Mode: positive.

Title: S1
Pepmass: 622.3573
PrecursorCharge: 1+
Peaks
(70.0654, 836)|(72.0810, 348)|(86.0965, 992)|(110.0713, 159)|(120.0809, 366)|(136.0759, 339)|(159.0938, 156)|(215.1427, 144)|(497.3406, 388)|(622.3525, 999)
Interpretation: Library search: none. No confident formula. Small ions: 120.0809 C8H10N+, 86.0965 C5H12N+, 72.0810 C4H10N+, 70.0654 C4H8N+. Possible markers: 120.0809 (phenylalanine immonium), 86.0965 (leucine or isoleucine immonium), 70.0654 (proline immonium). Elutes at 160 s.

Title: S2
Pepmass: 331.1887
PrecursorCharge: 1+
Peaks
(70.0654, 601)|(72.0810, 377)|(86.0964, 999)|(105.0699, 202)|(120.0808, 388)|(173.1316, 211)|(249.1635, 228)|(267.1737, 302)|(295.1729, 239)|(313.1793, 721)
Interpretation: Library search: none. No confident formula. Mass differences fit H2O to 313.1793, CH2O2 + H2O to 267.1737. Small ions: 120.0808 C8H10N+, 105.0699 C8H9+, 86.0964 C5H12N+, 72.0810 C4H10N+, 70.0654 C4H8N+. Possible markers: 120.0808 (phenylalanine immonium), 86.0964 (leucine or isoleucine immonium), 70.0654 (proline immonium). Elutes at 161 s.

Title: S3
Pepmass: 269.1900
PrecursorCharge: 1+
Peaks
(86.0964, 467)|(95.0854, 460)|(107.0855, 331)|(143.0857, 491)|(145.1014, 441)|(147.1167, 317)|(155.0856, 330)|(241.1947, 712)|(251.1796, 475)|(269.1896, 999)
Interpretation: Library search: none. No confident formula. Mass differences fit H2O to 251.1796, CO to 241.1947. Small ions: 155.0856 C12H11+, 147.1167 C11H15+, 145.1014 C11H13+, 143.0857 C11H11+, 107.0855 C8H11+, 95.0854 C7H11+. Elutes at 161 s.

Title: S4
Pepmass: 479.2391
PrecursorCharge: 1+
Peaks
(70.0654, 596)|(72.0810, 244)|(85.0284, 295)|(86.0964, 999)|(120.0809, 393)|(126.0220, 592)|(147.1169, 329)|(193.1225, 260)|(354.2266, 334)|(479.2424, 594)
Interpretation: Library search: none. Formula candidates: C24H35N2O8+, score 0.12. Small ions: 147.1169 C11H15+, 120.0809 C8H10N+, 86.0964 C5H12N+, 85.0284 C4H5O2+, 72.0810 C4H10N+, 70.0654 C4H8N+. Possible markers: 120.0809 (phenylalanine immonium), 86.0964 (leucine or isoleucine immonium), 70.0654 (proline immonium). Elutes at 161 s.

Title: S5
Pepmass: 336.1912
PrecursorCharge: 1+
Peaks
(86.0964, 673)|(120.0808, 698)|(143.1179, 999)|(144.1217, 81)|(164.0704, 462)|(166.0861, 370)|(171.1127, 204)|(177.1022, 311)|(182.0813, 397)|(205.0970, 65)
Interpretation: [M+H]+ of C17H25N3O4; a weak lead is Gly-Leu-Phe, CC(C)CC(NC(=O)CN)C(=O)NC(Cc1ccccc1)C(=O)O or something close to it. Estimated probability 0.51. Elutes at 162 s.
Ranked candidates for C17H25N3O4 [M+H]+: Gly-Leu-Phe, CC(C)CC(NC(=O)CN)C(=O)NC(Cc1ccccc1)C(=O)O (14%) | Leu-Gly-Phe, CC(C)CC(N)C(=O)NCC(=O)NC(Cc1ccccc1)C(=O)O (4%) | Gly-Ile-Phe, CCC(C)C(NC(=O)CN)C(=O)NC(Cc1ccccc1)C(=O)O (4%) | other (78%)
Peaks: 86.0964 C5H12N+ | 120.0808 C8H10N+ | 143.1179 C7H15N2O+ loss of C10H11NO3 | 164.0704 C9H10NO2+ loss of C8H16N2O2 | 166.0861 C9H12NO2+ loss of C8H14N2O2 | 171.1127 C8H15N2O2+ loss of C9H11NO2 | 177.1022 C10H13N2O+ loss of C7H13NO3 | 182.0813 C9H12NO3+ loss of C8H14N2O | 205.0970 C11H13N2O2+ loss of C6H13NO2

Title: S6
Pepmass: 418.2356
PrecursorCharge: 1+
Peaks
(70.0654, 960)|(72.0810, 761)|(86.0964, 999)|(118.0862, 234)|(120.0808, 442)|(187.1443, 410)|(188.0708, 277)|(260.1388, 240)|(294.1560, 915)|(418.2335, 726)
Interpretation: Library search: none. No confident formula. Small ions: 120.0808 C8H10N+, 118.0862 C5H12NO2+, 86.0964 C5H12N+, 72.0810 C4H10N+, 70.0654 C4H8N+. Possible markers: 120.0808 (phenylalanine immonium), 86.0964 (leucine or isoleucine immonium), 70.0654 (proline immonium). Elutes at 163 s.

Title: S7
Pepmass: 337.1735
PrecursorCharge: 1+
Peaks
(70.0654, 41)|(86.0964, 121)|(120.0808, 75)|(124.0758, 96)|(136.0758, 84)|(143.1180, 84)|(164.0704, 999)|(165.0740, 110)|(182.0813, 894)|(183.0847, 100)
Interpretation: C17H25N2O5+; most likely C17H24N2O5 as [M+H]+. No structure assigned. This scan alone may not settle the call. Estimated probability 0.76. Elutes at 164 s.
Peaks: 70.0654 C4H8N+ | 86.0964 C5H12N+ | 120.0808 C8H10N+ | 124.0758 C7H10NO+ | 136.0758 C8H10NO+ | 143.1180 C7H15N2O+ loss of C10H10O4 | 164.0704 C9H10NO2+ loss of C8H15NO3 | 182.0813 C9H12NO3+ loss of C8H13NO2

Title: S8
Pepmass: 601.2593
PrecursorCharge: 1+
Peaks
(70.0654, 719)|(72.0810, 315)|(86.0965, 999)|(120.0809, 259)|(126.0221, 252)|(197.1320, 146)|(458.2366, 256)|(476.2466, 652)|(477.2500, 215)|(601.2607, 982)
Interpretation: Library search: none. Formula candidates: C27H41N2O13+, score 0.18. Small ions: 120.0809 C8H10N+, 86.0965 C5H12N+, 72.0810 C4H10N+, 70.0654 C4H8N+. Possible markers: 120.0809 (phenylalanine immonium), 86.0965 (leucine or isoleucine immonium), 70.0654 (proline immonium). Elutes at 164 s.

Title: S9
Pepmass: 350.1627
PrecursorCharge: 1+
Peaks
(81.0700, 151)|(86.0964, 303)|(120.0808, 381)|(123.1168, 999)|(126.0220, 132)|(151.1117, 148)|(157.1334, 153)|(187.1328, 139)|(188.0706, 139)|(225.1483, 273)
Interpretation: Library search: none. Formula candidates: C17H25N3O3P+, score 0.46. Small ions: 123.1168 C9H15+, 120.0808 C8H10N+, 86.0964 C5H12N+, 81.0700 C6H9+. Possible markers: 120.0808 (phenylalanine immonium), 86.0964 (leucine or isoleucine immonium). Elutes at 165 s.

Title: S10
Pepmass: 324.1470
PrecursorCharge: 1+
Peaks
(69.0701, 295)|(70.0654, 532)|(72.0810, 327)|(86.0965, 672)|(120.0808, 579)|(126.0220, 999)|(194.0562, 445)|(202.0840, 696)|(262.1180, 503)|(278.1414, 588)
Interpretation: C13H26NO6S+; most likely C13H25NO6S as [M+H]+. No structure assigned. This scan alone may not settle the call. Estimated probability 0.76. Elutes at 165 s.
Ranked candidates for C13H25NO6S [M+H]+: O=C(O)CCCCCCCCCC(=O)NCCS(=O)(=O)O (in silico) (10%) | other (90%)
Peaks: 69.0701 C5H9+ | 70.0654 C4H8N+ | 72.0810 C4H10N+ | 86.0965 C5H12N+ | 120.0808 C8H10N+ | 126.0220 C2H8NO3S+ loss of C11H18O3 | 278.1414 C12H24NO4S+ loss of CH2O2

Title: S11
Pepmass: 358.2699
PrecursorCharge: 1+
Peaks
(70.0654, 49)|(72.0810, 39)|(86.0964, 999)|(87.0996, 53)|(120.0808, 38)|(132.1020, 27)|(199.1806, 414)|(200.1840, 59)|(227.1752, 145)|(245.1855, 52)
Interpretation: C18H36N3O4+; most likely C18H35N3O4 as [M+H]+. No structure assigned. Estimated probability 0.99. Elutes at 165 s.
Ranked candidates for C18H35N3O4 [M+H]+: Leu-leu-leu, CC(C)CC(N)C(=O)NC(CC(C)C)C(=O)NC(CC(C)C)C(=O)O (15%) | Ile-Ile-Ile, CCC(C)C(N)C(=O)NC(C(=O)NC(C(=O)O)C(C)CC)C(C)CC (4%) | other (81%)
Peaks: 70.0654 C4H8N+ | 86.0964 C5H12N+ | 199.1806 C11H23N2O+ loss of C7H13NO3 | 227.1752 C12H23N2O2+ loss of C6H13NO2 | 245.1855 C12H25N2O3+ loss of C6H11NO

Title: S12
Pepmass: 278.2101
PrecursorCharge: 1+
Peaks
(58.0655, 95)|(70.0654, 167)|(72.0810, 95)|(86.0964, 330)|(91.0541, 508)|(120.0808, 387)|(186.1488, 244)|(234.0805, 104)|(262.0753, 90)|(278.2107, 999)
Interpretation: C17H28NO2+; most likely C17H28NO2 as [M]+. No structure assigned. Estimated probability 0.84. Elutes at 166 s.
Ranked candidates for C17H28NO2 [M]+: C[N+](C)(CCCCCCCC(=O)O)Cc1ccccc1 (in silico) (17%) | other (83%)
Peaks: 58.0655 C3H8N+ | 70.0654 C4H8N+ | 72.0810 C4H10N+ | 86.0964 C5H12N+ loss of C12H16O2 | 91.0541 C7H7+ loss of C10H21NO2 | 120.0808 C8H10N+ loss of C9H18O2 | 186.1488 C10H20NO2+ loss of C7H8 | 278.2107 C17H28NO2+ (precursor)

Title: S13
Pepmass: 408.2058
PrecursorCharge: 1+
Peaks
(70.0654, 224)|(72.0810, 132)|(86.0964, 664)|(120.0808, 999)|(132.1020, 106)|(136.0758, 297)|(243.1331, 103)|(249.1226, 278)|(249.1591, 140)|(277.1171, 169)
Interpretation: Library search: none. No confident formula. Small ions: 120.0808 C8H10N+, 86.0964 C5H12N+, 72.0810 C4H10N+, 70.0654 C4H8N+. Possible markers: 120.0808 (phenylalanine immonium), 86.0964 (leucine or isoleucine immonium), 70.0654 (proline immonium). Elutes at 166 s.

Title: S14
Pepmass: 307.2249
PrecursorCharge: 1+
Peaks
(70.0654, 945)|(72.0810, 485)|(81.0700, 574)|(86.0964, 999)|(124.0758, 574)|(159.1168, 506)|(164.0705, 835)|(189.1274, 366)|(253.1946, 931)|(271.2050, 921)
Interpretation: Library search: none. No confident formula. Mass differences fit 2 H2O to 271.2050, 3 H2O to 253.1946. Small ions: 159.1168 C12H15+, 86.0964 C5H12N+, 81.0700 C6H9+, 72.0810 C4H10N+, 70.0654 C4H8N+. Possible markers: 86.0964 (leucine or isoleucine immonium), 70.0654 (proline immonium). Elutes at 166 s.

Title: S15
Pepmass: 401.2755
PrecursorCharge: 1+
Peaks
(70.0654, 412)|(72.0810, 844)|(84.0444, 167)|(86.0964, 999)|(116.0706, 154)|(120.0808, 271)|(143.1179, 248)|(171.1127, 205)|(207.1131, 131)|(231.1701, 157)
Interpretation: [M+H]+ of C19H36N4O5; a weak lead is CCC(C)C(NC(=O)C(NC(=O)C(C)NC(=O)C(N)C(C)C)C(C)C)C(=O)O or something close to it. Estimated probability 0.51. Elutes at 166 s.
Peaks: 70.0654 C4H8N+ | 72.0810 C4H10N+ | 84.0444 C4H6NO+ | 86.0964 C5H12N+ | 116.0706 C5H10NO2+ | 120.0808 C8H10N+ | 143.1179 C7H15N2O+ | 171.1127 C8H15N2O2+ | 207.1131 C11H15N2O2+ loss of C8H22N2O3 | 231.1701 C11H23N2O3+ loss of C8H14N2O2

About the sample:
Organism: Mus musculus
MS platform: Q-Exactive
Preparation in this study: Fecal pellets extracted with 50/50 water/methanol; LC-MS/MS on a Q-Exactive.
This injection: setting: On counter; genotype: LDLR knockout; dose: 4 weeks; material: feces; latitude and longitude as deposited: 32.84 N, 117.26 W; medium: high-fat diet; extract: 50/50 water/methanol; cage: 11; time: collection 8; treatment: room air control
Title: Mouse Fecal Metabolites
